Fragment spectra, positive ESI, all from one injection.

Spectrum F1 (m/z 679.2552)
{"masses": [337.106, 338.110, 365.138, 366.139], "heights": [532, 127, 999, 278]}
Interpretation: Ion C38H40NaO10+, likely [2M+Na]+ of C19H20O5; structure open. This ion alone may not settle the call. Elutes at 373 s.

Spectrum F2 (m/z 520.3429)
{"masses": [104.110, 105.034, 125.097, 137.093, 149.059, 149.095, 150.065, 163.074, 184.074, 185.074, 233.079, 261.108, 329.198, 337.277, 517.316, 517.366, 518.323, 520.340], "heights": [182, 94, 64, 61, 518, 58, 62, 98, 999, 65, 61, 143, 63, 61, 130, 66, 83, 291], "label": ["", "C7H5O+", "C8H13O+", "", "C9H9O2+", "C10H13O+", "", "", "C5H15NO4P+", "", "", "C8H22O7P+", "", "", "", "", "", "C26H51NO7P+ (precursor)"]}
Interpretation: Ion C26H51NO7P+, likely [M+H]+ of C26H50NO7P; structure open. Class: Glycerophospholipids. Elutes at 378 s.

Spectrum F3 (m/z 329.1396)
{"masses": [91.053, 105.034, 119.050, 149.060, 150.064, 163.076], "heights": [43, 192, 390, 999, 76, 470], "label": ["C7H7+", "C7H5O+", "C8H7O+", "C9H9O2+", "", "C10H11O2+"]}
Interpretation: Tentatively 2-(2-benzoyloxyethoxy)ethyl 4-methylbenzoate, Cc1ccc(C(=O)OCCOCCOC(=O)c2ccccc2)cc1 (C19H20O5, [M+H]+). Elutes at 381 s.
Ranked candidates for C19H20O5 [M+H]+: 0.62 2-(2-benzoyloxyethoxy)ethyl 4-methylbenzoate, Cc1ccc(C(=O)OCCOCCOC(=O)c2ccccc2)cc1; 0.38 not listed

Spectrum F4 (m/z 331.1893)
{"masses": [105.034, 119.050, 149.060, 150.064, 163.075, 331.191], "heights": [273, 117, 999, 82, 145, 44], "label": ["C7H5O+", "C8H7O+", "C9H9O2+", "", "C10H11O2+", "C18H28NaO4+ (precursor)"]}
Interpretation: Tentatively 2-(2-heptoxyethoxy)ethyl benzoate, CCCCCCCOCCOCCOC(=O)c1ccccc1 (C18H28O4, [M+Na]+). Elutes at 382 s.
Ranked candidates for C18H28O4 [M+Na]+: 0.58 2-(2-heptoxyethoxy)ethyl benzoate, CCCCCCCOCCOCCOC(=O)c1ccccc1; 0.42 not listed

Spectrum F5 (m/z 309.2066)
{"masses": [93.071, 105.034, 107.089, 123.042, 135.080, 149.062, 165.090, 166.091, 179.107, 193.123, 194.128, 207.138, 215.026, 263.202, 307.157, 309.205], "heights": [47, 139, 47, 145, 55, 48, 641, 44, 103, 999, 107, 45, 68, 64, 53, 53], "label": ["C7H9+", "C7H5O+", "", "C7H7O2+", "C9H11O+", "C9H9O2+", "C10H13O2+", "", "C11H15O2+", "C12H17O2+", "", "C13H19O2+", "", "C17H27O2+", "", "C18H29O4+ (precursor)"]}
Interpretation: Ion C18H29O4+, likely [M+H]+ of C18H28O4; structure open. Elutes at 384 s.

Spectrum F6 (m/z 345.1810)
{"masses": [105.035, 106.038, 119.048, 149.060, 163.044, 163.076, 233.063, 289.118, 345.181], "heights": [772, 72, 104, 178, 54, 872, 100, 405, 999], "label": ["C7H5O+", "", "", "C9H9O2+", "", "C10H11O2+", "", "C11H23NaO5P+", "C15H31NaO5P+ (precursor)"]}
Interpretation: Ion C15H31NaO5P+, likely [M+Na]+ of C15H31O5P; structure open. Class: Organic phosphonic acids and derivatives. A better scan would help confirm this. Elutes at 386 s.
Ranked candidates for C15H31O5P [M+Na]+: 0.33 butyl 3-dibutoxyphosphorylpropanoate, CCCCOC(=O)CCP(=O)(OCCCC)OCCCC; 0.05 butyl 2-dibutoxyphosphorylpropanoate, CCCCOC(=O)C(C)P(=O)(OCCCC)OCCCC; 0.62 not listed

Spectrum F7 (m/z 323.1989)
{"masses": [109.005, 137.000, 138.005, 155.011, 211.075], "heights": [103, 999, 40, 176, 44], "label": ["C2H6O3P+", "C3H6O4P+", "", "", "C7H16O5P+"]}
Interpretation: Likely butyl 3-dibutoxyphosphorylpropanoate, CCCCOC(=O)CCP(=O)(OCCCC)OCCCC (C15H31O5P, [M+H]+). Class: Organic phosphonic acids and derivatives. Elutes at 386 s.
Ranked candidates for C15H31O5P [M+H]+: 0.72 butyl 3-dibutoxyphosphorylpropanoate, CCCCOC(=O)CCP(=O)(OCCCC)OCCCC; 0.28 not listed

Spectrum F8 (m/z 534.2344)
{"masses": [97.101, 105.035, 113.064, 149.060, 150.064, 193.085, 233.081, 347.113, 531.295, 531.362, 532.364], "heights": [54, 94, 48, 999, 119, 105, 49, 57, 41, 125, 102], "label": ["C7H13+", "C7H5O+", "", "C9H9O2+", "", "C11H13O3+", "C13H13O4+", "C18H19O7+", "", "", ""]}
Interpretation: Ion C27H36NO10+, likely [M+NH4]+ of C27H32O10; structure open. Class: Benzene and substituted derivatives. A better scan would help confirm this. Elutes at 388 s.
Ranked candidates for C27H32O10 [M+NH4]+: 0.13 O=C(CCCC(=O)OCCOCCOC(=O)c1ccccc1)OCCOCCOC(=O)c1ccccc1 (in silico); 0.03 CC(CC(=O)OCCOCCOC(=O)c1ccccc1)C(=O)OCCOCCOC(=O)c1ccccc1 (in silico); 0.84 not listed

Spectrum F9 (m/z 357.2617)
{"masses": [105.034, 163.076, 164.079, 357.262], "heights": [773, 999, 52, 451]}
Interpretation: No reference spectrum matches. No formula scored well. Elutes at 393 s.

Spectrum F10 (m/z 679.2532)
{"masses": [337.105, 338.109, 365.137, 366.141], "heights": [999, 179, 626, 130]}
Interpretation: Ion C38H40NaO10+, likely [2M+Na]+ of C19H20O5; structure open. This ion alone may not settle the call. Elutes at 394 s.

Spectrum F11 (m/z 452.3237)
{"masses": [89.061, 105.037, 145.122, 149.060, 155.070, 156.076, 157.086, 163.132, 173.081, 215.025, 217.106, 255.158, 295.074, 317.197, 318.195, 331.152, 449.282, 450.263], "heights": [82, 154, 211, 89, 999, 128, 252, 251, 181, 109, 231, 93, 179, 277, 90, 144, 223, 194], "label": ["C4H9O2+", "", "C8H17O2+", "C9H9O2+", "C8H11O3+", "", "C8H13O3+", "C8H19O3+", "C8H13O4+", "", "C10H17O5+", "", "", "", "", "", "", ""]}
Interpretation: Tentatively Bis[2-(2-butoxyethoxy)ethyl] hexandioate, CCCCOCCOCCOC(=O)CCCCC(=O)OCCOCCOCCCC (C22H42O8, [M+NH4]+). Elutes at 399 s.
Ranked candidates for C22H42O8 [M+NH4]+: 0.65 Bis[2-(2-butoxyethoxy)ethyl] hexandioate, CCCCOCCOCCOC(=O)CCCCC(=O)OCCOCCOCCCC; 0.05 bis[2-[2-(2-methylpropoxy)ethoxy]ethyl] hexanedioate, CC(C)COCCOCCOC(=O)CCCCC(=O)OCCOCCOCC(C)C; 0.30 not listed

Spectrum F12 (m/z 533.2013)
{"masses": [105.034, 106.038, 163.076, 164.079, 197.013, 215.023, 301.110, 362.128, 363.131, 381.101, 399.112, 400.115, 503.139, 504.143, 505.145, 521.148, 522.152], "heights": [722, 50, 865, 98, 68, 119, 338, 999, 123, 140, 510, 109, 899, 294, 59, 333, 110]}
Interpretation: Ion formula probably C26H26FN8O4+. This spectrum alone may not be enough to confirm it. Elutes at 403 s.
Ranked candidates for C26H25FN8O4 [M+H]+: 0.50 C#CCN(Cc1cc2c(=O)[nH]c(C)nc2cc1C)c1ccc(C(=O)NC(CCc2nn[nH]n2)C(=O)O)c(F)c1; 0.50 not listed

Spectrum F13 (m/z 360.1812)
{"masses": [105.034, 106.038, 163.076, 164.079, 179.002, 197.012, 215.023], "heights": [885, 56, 999, 91, 46, 70, 129], "label": ["C7H5O+", "", "C10H11O2+", "", "", "", ""]}
Interpretation: Tentatively Di(propylene glycol) dibenzoate, CC(COCC(C)OC(=O)c1ccccc1)OC(=O)c1ccccc1 (C20H22O5, [M+NH4]+). Class: Benzene and substituted derivatives. Elutes at 404 s.
Ranked candidates for C20H22O5 [M+NH4]+: 0.62 Di(propylene glycol) dibenzoate, CC(COCC(C)OC(=O)c1ccccc1)OC(=O)c1ccccc1; 0.14 2-(2-benzoyloxypropoxy)propyl benzoate, CC(COC(=O)c1ccccc1)OCC(C)OC(=O)c1ccccc1; 0.06 2-(1-benzoyloxypropan-2-yloxy)propyl benzoate, CC(COC(=O)c1ccccc1)OC(C)COC(=O)c1ccccc1; 0.04 3-(3-benzoyloxypropoxy)propyl benzoate, O=C(OCCCOCCCOC(=O)c1ccccc1)c1ccccc1; 0.14 not listed

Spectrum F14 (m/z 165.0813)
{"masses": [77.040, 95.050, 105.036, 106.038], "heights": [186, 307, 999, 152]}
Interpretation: Ion formula probably C10H11O2+. What was isolated is the M+2 isotope of that ion. Elutes at 408 s.

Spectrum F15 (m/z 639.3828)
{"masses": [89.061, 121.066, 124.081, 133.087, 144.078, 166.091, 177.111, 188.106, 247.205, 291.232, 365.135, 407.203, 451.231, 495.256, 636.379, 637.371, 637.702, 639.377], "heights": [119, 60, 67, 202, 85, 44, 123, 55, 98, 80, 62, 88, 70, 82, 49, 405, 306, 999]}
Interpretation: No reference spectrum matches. No formula scored well. Low-mass fragments fit 89.061 C4H9O2+. Possible markers: 89.061 (polyethylene glycol unit). Elutes at 411 s.

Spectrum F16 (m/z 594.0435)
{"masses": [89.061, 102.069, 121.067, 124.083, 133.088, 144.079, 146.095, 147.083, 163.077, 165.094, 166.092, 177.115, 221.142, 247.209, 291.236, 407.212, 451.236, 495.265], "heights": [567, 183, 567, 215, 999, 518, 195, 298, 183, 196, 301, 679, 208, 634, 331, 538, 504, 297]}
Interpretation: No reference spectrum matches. No formula scored well. Low-mass fragments fit 89.061 C4H9O2+. Possible markers: 89.061 (polyethylene glycol unit). Elutes at 412 s.

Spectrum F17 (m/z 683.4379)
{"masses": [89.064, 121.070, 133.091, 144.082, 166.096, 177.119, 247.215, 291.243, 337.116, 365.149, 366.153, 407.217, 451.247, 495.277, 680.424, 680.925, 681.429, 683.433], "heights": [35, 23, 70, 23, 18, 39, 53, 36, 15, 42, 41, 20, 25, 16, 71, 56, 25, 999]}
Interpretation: Ion formula probably C35H64NaO11+. A better scan would help confirm this. Elutes at 417 s.

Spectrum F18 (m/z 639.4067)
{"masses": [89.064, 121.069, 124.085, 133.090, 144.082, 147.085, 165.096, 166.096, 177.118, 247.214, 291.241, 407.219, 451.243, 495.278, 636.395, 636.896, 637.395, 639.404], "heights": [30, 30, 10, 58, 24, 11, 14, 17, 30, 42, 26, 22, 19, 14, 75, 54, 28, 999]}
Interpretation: Ion formula probably C33H60NaO10+. A better scan would help confirm this. Elutes at 418 s.

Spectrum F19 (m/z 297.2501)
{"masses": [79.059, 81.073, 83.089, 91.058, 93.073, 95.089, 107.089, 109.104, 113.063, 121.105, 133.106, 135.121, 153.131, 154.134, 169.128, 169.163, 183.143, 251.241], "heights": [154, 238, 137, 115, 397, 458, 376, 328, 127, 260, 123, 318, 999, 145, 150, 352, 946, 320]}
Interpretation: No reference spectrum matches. No formula scored well. Elutes at 425 s.

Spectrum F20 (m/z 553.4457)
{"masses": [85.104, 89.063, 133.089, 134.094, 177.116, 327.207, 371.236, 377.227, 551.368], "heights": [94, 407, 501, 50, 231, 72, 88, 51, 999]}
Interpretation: Ion formula probably C28H61N2O8+. This ion alone may not settle the call. Much of the strong signal is not assigned to this ion. Elutes at 437 s.

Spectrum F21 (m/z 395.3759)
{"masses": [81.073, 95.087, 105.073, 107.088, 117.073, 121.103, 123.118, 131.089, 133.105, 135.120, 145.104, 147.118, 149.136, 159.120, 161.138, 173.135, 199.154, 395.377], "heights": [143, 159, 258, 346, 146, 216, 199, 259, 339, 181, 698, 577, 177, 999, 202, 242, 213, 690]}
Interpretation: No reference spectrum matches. No formula scored well. Low-mass fragments fit 123.118 C9H15+, 121.103 C9H13+, 95.087 C7H11+. Elutes at 466 s.

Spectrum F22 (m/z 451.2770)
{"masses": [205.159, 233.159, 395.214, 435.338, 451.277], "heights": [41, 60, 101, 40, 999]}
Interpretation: Ion formula probably C27H40NaO4+. This ion alone may not settle the call. Elutes at 469 s.

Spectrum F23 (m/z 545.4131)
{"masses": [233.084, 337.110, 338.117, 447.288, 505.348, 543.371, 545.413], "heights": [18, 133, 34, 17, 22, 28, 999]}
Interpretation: Ion formula probably C32H58NaO5+. This ion alone may not settle the call. Elutes at 474 s.

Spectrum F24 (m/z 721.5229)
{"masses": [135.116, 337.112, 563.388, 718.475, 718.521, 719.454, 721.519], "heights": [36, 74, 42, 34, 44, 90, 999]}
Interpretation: Ion formula probably C40H74NaO9+. This ion alone may not settle the call. Elutes at 479 s.

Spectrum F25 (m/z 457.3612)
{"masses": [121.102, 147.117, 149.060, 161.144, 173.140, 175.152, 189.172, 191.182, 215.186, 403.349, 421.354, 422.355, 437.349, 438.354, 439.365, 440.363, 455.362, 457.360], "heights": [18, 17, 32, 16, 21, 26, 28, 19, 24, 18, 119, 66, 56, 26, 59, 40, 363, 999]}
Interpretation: Ion formula probably C30H47O3+. What was isolated is the M+2 isotope of that ion. Elutes at 480 s.

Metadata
Sample origin: Homo sapiens
Instrument: maXis
Preparation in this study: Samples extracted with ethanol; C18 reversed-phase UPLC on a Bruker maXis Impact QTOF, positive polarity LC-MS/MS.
Method: C18 RP-UPLC maXis Impact positive mode
Clinical group: healthy late preterm infant
Material: skin swab
Accession: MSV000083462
